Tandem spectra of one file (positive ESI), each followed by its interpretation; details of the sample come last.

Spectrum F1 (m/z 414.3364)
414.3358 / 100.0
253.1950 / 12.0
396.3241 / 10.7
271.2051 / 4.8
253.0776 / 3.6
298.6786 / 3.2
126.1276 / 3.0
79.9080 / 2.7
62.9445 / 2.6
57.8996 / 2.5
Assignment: Likely formula C27H43NO2 ([M+H]+, ion C27H44NO2+). It comes off at 4.7 min.

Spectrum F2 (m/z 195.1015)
57.0703 / 100.0 C4H9+ (loss of C7H6O3)
195.1010 / 94.2 C11H15O3+ precursor
136.0473 / 67.9
135.0438 / 31.9 C8H7O2+ (loss of C3H8O)
139.0389 / 27.3 C7H7O3+ (loss of C4H8)
58.0655 / 15.5
81.0698 / 14.4 C6H9+ (loss of C5H6O3)
113.9633 / 10.0
111.0442 / 9.9 C6H7O2+ (loss of C5H8O)
125.0174 / 8.1
151.9410 / 7.8
131.9744 / 7.8
137.8490 / 6.9
90.9478 / 6.8
79.0986 / 6.6
64.9776 / 6.4
Assignment: Best ion formula, uncertain: C11H15O3+. (p = 0.50). It comes off at 4.7 min.

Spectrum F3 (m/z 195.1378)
136.0473 / 100.0
57.0703 / 87.2 C4H9+ (loss of C8H10O2)
109.1010 / 82.4 C8H13+ (loss of C4H6O2)
149.1326 / 58.3 C11H17+ (loss of CH2O2)
167.1426 / 45.7 C11H19O+ (loss of CO)
113.9634 / 43.9
111.0800 / 39.3 C7H11O+ (loss of C5H8O)
135.0436 / 39.2
131.9741 / 33.6
95.0854 / 30.5 C7H11+ (loss of C5H8O2)
125.0959 / 28.5 C8H13O+ (loss of C4H6O)
139.0755 / 23.0 C8H11O2+ (loss of C4H8)
58.0656 / 20.8
107.0849 / 17.9 C8H11+ (loss of C4H8O2)
93.0698 / 15.3 C7H9+ (loss of C5H10O2)
151.1477 / 14.8 C11H19+ (loss of CO2)
67.0545 / 14.3 C5H7+ (loss of C7H12O2)
59.0689 / 13.0
Assignment: Composition C12H19O2+; not identified further. (p = 0.98). It comes off at 4.8 min.

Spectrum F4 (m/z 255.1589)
195.1378 / 100.0 C12H19O2+ (loss of C2H4O2)
109.1012 / 15.5 C8H13+ (loss of C6H10O4)
149.1320 / 11.7 C11H17+ (loss of C3H6O4)
57.0703 / 10.1 C4H9+ (loss of C10H14O4)
255.1582 / 9.3 C14H23O4+ precursor
139.0751 / 8.7 C8H11O2+ (loss of C6H12O2)
151.1479 / 8.7 C11H19+ (loss of C3H4O4)
167.1424 / 7.4 C11H19O+ (loss of C3H4O3)
137.0958 / 5.7 C9H13O+ (loss of C5H10O3)
95.0854 / 4.8 C7H11+ (loss of C7H12O4)
Assignment: Likely formula C14H22O4 ([M+H]+, ion C14H23O4+). (p = 0.90). It comes off at 4.8 min.

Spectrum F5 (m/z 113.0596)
113.0596 / 100.0 C6H9O2+ precursor
69.0338 / 76.8 C4H5O+ (loss of C2H4O)
72.9374 / 35.0
90.9477 / 17.1
96.0805 / 6.3
108.9581 / 4.5
71.9295 / 3.3
Assignment: Likely (Hydroxyethyl)methacrylate, C=C(C)C(=O)OCCO (C6H10O3, [M+H-H2O]+). (p = 0.70). It comes off at 4.9 min.
Chance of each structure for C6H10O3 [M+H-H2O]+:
  (Hydroxyethyl)methacrylate, C=C(C)C(=O)OCCO (0.70)
  other (0.30)

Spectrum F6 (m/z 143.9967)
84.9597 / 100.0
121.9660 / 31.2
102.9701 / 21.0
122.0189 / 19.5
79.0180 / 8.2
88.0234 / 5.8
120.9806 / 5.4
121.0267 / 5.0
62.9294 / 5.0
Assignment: Reads as inorganic or metal-containing ion. (p = 0.80). It comes off at 4.9 min.

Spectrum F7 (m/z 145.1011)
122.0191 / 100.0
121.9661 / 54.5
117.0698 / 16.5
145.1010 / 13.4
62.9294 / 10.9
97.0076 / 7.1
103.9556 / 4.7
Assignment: Composition C11H13+; not identified further. This scan alone may not settle the call. Much of the strong signal is not assigned to this ion. It comes off at 5.0 min.

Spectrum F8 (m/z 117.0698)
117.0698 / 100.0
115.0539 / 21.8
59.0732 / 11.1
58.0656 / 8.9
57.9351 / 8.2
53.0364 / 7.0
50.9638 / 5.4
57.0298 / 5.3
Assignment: Best ion formula, uncertain: C9H9+. It comes off at 5.0 min.

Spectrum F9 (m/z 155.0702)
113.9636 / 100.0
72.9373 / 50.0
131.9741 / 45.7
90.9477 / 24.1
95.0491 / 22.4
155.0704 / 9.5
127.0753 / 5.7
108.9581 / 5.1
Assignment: Composition C8H11O3+; not identified further. Much of the strong signal is not assigned to this ion. It comes off at 5.0 min.

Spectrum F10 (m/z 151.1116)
151.1116 / 100.0 C10H15O+ precursor
128.0189 / 20.5
95.0852 / 12.6 C7H11+ (loss of C3H4O)
68.9429 / 11.1
95.0490 / 9.4 C6H7O+ (loss of C4H8)
123.0805 / 7.9 C8H11O+ (loss of C2H4)
81.0336 / 7.0 C5H5O+ (loss of C5H10)
Assignment: Likely formula C10H14O ([M+H]+, ion C10H15O+). (p = 0.88). It comes off at 5.0 min.
Chance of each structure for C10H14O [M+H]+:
  9-oxatetracyclo[5.4.0.03,10.04,8]undecane, C1C2CC3C1OC1C2CCC31 (0.08)
  7-oxatetracyclo[6.3.0.02,6.03,10]undecane, C1C2CC3C1OC1CCC2C13 (0.05)
  Perillene, CC(C)=CCCc1ccoc1 (0.04)
  other (0.83)

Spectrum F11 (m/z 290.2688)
290.2688 / 100.0 C16H36NO3+ precursor
242.2476 / 46.1 C15H32NO+ (loss of CH4O2)
88.0757 / 11.7 C4H10NO+
74.0602 / 9.9 C3H8NO+
122.0812 / 8.8 C4H12NO3+ (loss of C12H24)
56.0499 / 6.7 C3H6N+
272.2581 / 5.2 C16H34NO2+ (loss of H2O)
118.0858 / 4.7 C5H12NO2+ (loss of C11H24O)
58.0656 / 4.3 C3H8N+
71.0857 / 3.5 C5H11+
57.0703 / 3.0 C4H9+
86.0602 / 2.7 C4H8NO+
90.9764 / 2.6
223.1588 / 2.1
88.0671 / 1.9
Assignment: Tentatively N,N-bis(2-hydroxyethyl)dodecan-1-amine oxide, CCCCCCCCCCCC[N+]([O-])(CCO)CCO or a related isomer (C16H35NO3, [M+H]+). Likely class: Organonitrogen compounds. (p = 0.51). It comes off at 5.1 min.
Chance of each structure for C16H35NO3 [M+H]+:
  N,N-bis(2-hydroxyethyl)dodecan-1-amine oxide, CCCCCCCCCCCC[N+]([O-])(CCO)CCO (0.47)
  other (0.53)

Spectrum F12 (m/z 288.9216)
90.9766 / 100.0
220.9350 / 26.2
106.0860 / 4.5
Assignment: Reads as inorganic or metal-containing ion. (p = 0.65). It comes off at 5.1 min.

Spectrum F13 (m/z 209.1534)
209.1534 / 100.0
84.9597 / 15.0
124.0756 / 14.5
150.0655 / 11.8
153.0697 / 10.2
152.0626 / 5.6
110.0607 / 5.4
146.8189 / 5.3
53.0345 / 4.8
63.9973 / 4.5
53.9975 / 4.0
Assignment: Composition C13H21O2+; not identified further. This scan alone may not settle the call. It comes off at 5.1 min.

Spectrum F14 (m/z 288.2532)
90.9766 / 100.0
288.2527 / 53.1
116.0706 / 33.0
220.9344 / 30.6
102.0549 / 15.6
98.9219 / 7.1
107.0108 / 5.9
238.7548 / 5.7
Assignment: Best ion formula, uncertain: C16H34NO3+. Much of the strong signal is not assigned to this ion. It comes off at 5.2 min.

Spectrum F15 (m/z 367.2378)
282.1853 / 100.0 C19H24NO+ (loss of C4H7NO)
126.0913 / 53.3 C7H12NO+
367.2398 / 37.0 C23H31N2O2+ precursor
98.0602 / 33.1 C5H8NO+
145.1014 / 32.6 C11H13+
84.0444 / 22.0 C4H6NO+
199.1487 / 19.4 C15H19+ (loss of C8H12N2O2)
150.0913 / 17.5 C9H12NO+
138.0913 / 16.5 C8H12NO+
119.0852 / 16.2 C9H11+
185.1323 / 14.5 C14H17+ (loss of C9H14N2O2)
197.1322 / 10.1 C15H17+ (loss of C8H14N2O2)
159.1183 / 7.1
265.1582 / 7.0 C19H21O+ (loss of C4H10N2O)
242.1520 / 6.9
181.2021 / 6.2
167.8024 / 6.0
171.1151 / 6.0
Assignment: Best ion formula, uncertain: C23H31N2O2+. (p = 0.66). It comes off at 5.2 min.

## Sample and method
Source given for the study: environmental samples
Instrument: Q Exactive
Preparation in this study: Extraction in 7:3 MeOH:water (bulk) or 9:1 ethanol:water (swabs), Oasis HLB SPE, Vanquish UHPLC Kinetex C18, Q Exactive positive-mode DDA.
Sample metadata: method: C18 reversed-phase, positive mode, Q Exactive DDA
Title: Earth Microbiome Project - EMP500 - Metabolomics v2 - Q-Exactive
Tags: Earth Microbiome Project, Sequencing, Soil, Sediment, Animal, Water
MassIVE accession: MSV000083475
